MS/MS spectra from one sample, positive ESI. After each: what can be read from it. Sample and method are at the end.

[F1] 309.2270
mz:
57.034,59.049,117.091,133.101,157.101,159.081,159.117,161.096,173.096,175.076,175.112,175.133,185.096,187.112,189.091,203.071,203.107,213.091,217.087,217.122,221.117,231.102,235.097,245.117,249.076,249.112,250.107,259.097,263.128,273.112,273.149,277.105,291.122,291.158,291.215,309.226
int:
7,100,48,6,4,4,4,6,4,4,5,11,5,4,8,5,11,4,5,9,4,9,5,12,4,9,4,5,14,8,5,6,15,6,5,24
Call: Likely PPG (5), CC(O)COC(C)COC(C)COC(C)COC(C)CO or a close isomer (C15H32O6, [M+H]+). Class: Organooxygen compounds. Estimated probability 0.75. Elutes at 13.4 min.
Chance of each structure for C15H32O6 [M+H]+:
  PPG (5), CC(O)COC(C)COC(C)COC(C)COC(C)CO: 42%
  not listed: 58%
Peaks:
  57.034 C3H5O+
  59.049 C3H7O+
  117.091 C6H13O2+ loss of C9H20O4
  133.101 C10H13+ loss of C5H20O6
  157.101 C12H13+ loss of C3H20O6
  159.117 C12H15+ loss of C3H18O6
  161.096 C11H13O+ loss of C4H20O5
  175.133 C9H19O3+ loss of C6H14O3
  309.226 C15H33O6+ precursor

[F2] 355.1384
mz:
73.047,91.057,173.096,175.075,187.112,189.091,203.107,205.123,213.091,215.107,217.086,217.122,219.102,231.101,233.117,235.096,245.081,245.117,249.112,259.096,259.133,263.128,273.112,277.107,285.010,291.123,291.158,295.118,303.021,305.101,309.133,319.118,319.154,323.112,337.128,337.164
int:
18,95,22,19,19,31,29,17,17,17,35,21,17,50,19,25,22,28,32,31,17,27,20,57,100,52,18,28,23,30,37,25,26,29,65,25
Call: Ion C17H23O8+, likely [M+H]+ of C17H22O8; structure open. Estimated probability 0.97. Elutes at 13.4 min.
Peaks:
  173.096 C12H13O+ loss of C5H10O7
  175.075 C11H11O2+ loss of C6H12O6
  187.112 C13H15O+ loss of C4H8O7
  189.091 C12H13O2+ loss of C5H10O6
  203.107 C13H15O2+ loss of C4H8O6
  205.123 C13H17O2+ loss of C4H6O6
  213.091 C14H13O2+ loss of C3H10O6
  215.107 C14H15O2+ loss of C3H8O6
  217.086 C13H13O3+ loss of C4H10O5
  217.122 C14H17O2+ loss of C3H6O6
  219.102 C13H15O3+ loss of C4H8O5
  231.101 C14H15O3+ loss of C3H8O5
  233.117 C14H17O3+ loss of C3H6O5
  235.096 C13H15O4+ loss of C4H8O4
  245.081 C14H13O4+ loss of C3H10O4
  245.117 C15H17O3+ loss of C2H6O5
  249.112 C14H17O4+ loss of C3H6O4
  259.096 C15H15O4+ loss of C2H8O4
  259.133 C16H19O3+ loss of CH4O5
  263.128 C15H19O4+ loss of C2H4O4
  273.112 C16H17O4+ loss of CH6O4
  277.107 C15H17O5+ loss of C2H6O3
  291.123 C16H19O5+ loss of CH2O2 + H2O
  295.118 C15H19O6+ loss of C2H4O2
  305.101 C16H17O6+ loss of CH6O2
  309.133 C16H21O6+ loss of CH2O2
  319.118 C17H19O6+ loss of 2 H2O
  323.112 C16H19O7+ loss of CH4O
  337.128 C17H21O7+ loss of H2O

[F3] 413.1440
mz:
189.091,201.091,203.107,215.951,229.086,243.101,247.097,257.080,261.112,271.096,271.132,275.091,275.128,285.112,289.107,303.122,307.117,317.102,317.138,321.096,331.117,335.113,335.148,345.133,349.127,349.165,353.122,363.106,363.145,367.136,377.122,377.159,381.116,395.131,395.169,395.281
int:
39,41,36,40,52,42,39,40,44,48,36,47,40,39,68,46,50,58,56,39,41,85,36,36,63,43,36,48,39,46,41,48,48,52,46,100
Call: Ion C19H25O10+, likely [M+H]+ of C19H24O10; structure open. Estimated probability 0.89. Elutes at 13.4 min.
Peaks:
  189.091 C12H13O2+
  201.091 C13H13O2+
  203.107 C13H15O2+
  229.086 C14H13O3+ loss of C5H12O7
  243.101 C15H15O3+ loss of C4H10O7
  247.097 C14H15O4+ loss of C5H10O6
  261.112 C15H17O4+ loss of C4H8O6
  271.096 C16H15O4+ loss of C3H10O6
  275.091 C15H15O5+ loss of C4H10O5
  275.128 C16H19O4+ loss of C3H6O6
  285.112 C17H17O4+ loss of C2H8O6
  289.107 C16H17O5+ loss of C3H8O5
  303.122 C17H19O5+ loss of C2H6O5
  317.102 C17H17O6+ loss of C2H8O4
  317.138 C18H21O5+ loss of CH4O5
  321.096 C16H17O7+ loss of C3H8O3
  331.117 C18H19O6+ loss of CH6O4
  335.113 C17H19O7+ loss of C2H6O3

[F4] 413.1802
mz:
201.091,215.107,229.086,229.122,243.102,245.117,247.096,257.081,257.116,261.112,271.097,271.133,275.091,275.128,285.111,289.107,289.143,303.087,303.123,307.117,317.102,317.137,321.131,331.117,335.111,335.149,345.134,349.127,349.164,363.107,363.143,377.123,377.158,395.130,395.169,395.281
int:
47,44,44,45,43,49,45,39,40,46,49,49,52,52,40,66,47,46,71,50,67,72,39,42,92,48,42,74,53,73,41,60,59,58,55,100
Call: Ion C20H29O9+, likely [M+H]+ of C20H28O9; structure open. Elutes at 13.4 min.

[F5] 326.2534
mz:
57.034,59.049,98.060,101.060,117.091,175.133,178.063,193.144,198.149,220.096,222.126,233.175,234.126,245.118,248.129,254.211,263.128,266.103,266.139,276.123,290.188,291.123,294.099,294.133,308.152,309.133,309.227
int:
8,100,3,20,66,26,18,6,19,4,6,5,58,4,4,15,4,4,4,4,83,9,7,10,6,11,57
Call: Tentatively PPG (5), CC(O)COC(C)COC(C)COC(C)COC(C)CO or a related isomer (C15H32O6, [M+NH4]+). Estimated probability 0.51. Elutes at 13.5 min.
Peaks:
  57.034 C3H5O+
  59.049 C3H7O+
  101.060 C5H9O2+
  117.091 C6H13O2+
  175.133 C9H19O3+ loss of C6H17NO3
  193.144 C9H21O4+ loss of C6H15NO2
  233.175 C12H25O4+ loss of C3H11NO2
  254.211 C15H28NO2+ loss of H8O4
  309.227 C15H33O6+ loss of NH3

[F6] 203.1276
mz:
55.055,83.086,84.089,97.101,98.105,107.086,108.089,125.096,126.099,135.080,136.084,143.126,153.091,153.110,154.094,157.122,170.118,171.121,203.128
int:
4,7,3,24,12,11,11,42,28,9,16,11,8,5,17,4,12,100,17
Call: Composition C10H19O4+; not identified further. Much of the strong signal is not assigned to this ion. Elutes at 13.5 min.

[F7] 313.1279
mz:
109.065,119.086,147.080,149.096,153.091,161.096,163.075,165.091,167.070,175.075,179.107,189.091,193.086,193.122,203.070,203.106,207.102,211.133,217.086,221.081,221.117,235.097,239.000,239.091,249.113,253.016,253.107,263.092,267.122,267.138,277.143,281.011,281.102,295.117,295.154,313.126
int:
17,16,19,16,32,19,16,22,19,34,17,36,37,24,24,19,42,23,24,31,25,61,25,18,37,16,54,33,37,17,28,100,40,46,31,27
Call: Ion C15H21O7+, likely [M+H]+ of C15H20O7; structure open. Estimated probability 0.91. Elutes at 13.5 min.
Peaks:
  109.065 C7H9O+
  119.086 C9H11+ loss of C6H10O7
  147.080 C10H11O+ loss of C5H10O6
  149.096 C10H13O+ loss of C5H8O6
  153.091 C9H13O2+ loss of C6H8O5
  161.096 C11H13O+ loss of C4H8O6
  163.075 C10H11O2+ loss of C5H10O5
  165.091 C10H13O2+ loss of C5H8O5
  167.070 C9H11O3+ loss of C6H10O4
  175.075 C11H11O2+ loss of C4H10O5
  179.107 C11H15O2+ loss of C4H6O5
  189.091 C12H13O2+ loss of C3H8O5
  193.086 C11H13O3+ loss of C4H8O4
  193.122 C12H17O2+ loss of C3H4O5
  203.070 C12H11O3+ loss of C3H10O4
  203.106 C13H15O2+ loss of C2H6O5
  207.102 C12H15O3+ loss of C3H6O4
  211.133 C12H19O3+ loss of C3H2O4
  217.086 C13H13O3+ loss of C2H8O4
  221.081 C12H13O4+ loss of C3H8O3
  221.117 C13H17O3+ loss of C2H4O4
  235.097 C13H15O4+ loss of C2H6O3
  239.091 C12H15O5+ loss of C3H6O2
  249.113 C14H17O4+ loss of CH2O2 + H2O
  253.107 C13H17O5+ loss of C2H4O2
  263.092 C14H15O5+ loss of CH6O2
  267.122 C14H19O5+ loss of CH2O2
  281.102 C14H17O6+ loss of CH4O
  295.117 C15H19O6+ loss of H2O
  313.126 C15H21O7+ precursor

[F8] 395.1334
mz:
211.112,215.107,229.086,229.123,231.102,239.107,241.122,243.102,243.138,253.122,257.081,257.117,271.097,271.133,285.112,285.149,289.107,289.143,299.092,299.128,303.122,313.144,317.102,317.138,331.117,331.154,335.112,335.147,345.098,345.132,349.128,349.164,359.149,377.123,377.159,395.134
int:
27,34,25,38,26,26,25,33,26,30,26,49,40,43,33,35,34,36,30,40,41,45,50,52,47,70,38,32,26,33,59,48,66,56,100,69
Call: Ion C19H23O9+, likely [M+H]+ of C19H22O9; structure open. Estimated probability 0.92. Elutes at 13.5 min.
Peaks:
  211.112 C15H15O+ loss of C4H8O8
  215.107 C14H15O2+ loss of C5H8O7
  229.086 C14H13O3+ loss of C5H10O6
  229.123 C15H17O2+ loss of C4H6O7
  231.102 C14H15O3+ loss of C5H8O6
  239.107 C16H15O2+ loss of C3H8O7
  241.122 C16H17O2+ loss of C3H6O7
  243.102 C15H15O3+ loss of C4H8O6
  243.138 C16H19O2+ loss of C3H4O7
  253.122 C17H17O2+ loss of C2H6O7
  257.081 C15H13O4+ loss of C4H10O5
  257.117 C16H17O3+ loss of C3H6O6
  271.097 C16H15O4+ loss of C3H8O5
  271.133 C17H19O3+ loss of C2H4O6
  285.112 C17H17O4+ loss of C2H6O5
  289.107 C16H17O5+ loss of C3H6O4
  289.143 C17H21O4+ loss of C2H2O5
  299.092 C17H15O5+ loss of C2H8O4
  299.128 C18H19O4+ loss of CH4O5
  317.102 C17H17O6+ loss of C2H6O3
  317.138 C18H21O5+ loss of CH2O4
  335.112 C17H19O7+ loss of C2H4O2
  345.098 C18H17O7+ loss of CH6O2
  349.128 C18H21O7+ loss of CH2O2
  377.123 C19H21O8+ loss of H2O
  395.134 C19H23O9+ precursor

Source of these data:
Source given for the study: environmental samples
Material: algae extract 5% in marine DOM
Extract: PPL solid-phase extraction
Method: laboratory 24
Project: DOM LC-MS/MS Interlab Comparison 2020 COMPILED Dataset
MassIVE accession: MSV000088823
